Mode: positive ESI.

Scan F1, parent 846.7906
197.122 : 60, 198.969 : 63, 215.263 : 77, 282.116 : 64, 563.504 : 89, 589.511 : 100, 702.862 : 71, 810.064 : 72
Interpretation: Ion formula probably C54H104NO5+. Much of the strong signal is not assigned to this ion.

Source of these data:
Organism: Homo sapiens
Instrument: Thermo Q Exactive Orbitrap
Preparation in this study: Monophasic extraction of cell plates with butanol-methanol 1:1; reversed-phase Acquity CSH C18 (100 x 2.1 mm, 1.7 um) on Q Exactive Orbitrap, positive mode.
Material: prostate cancer cells
Genotype: empty vector control
Extract: butanol-methanol 1:1
Strain: CWR22res
This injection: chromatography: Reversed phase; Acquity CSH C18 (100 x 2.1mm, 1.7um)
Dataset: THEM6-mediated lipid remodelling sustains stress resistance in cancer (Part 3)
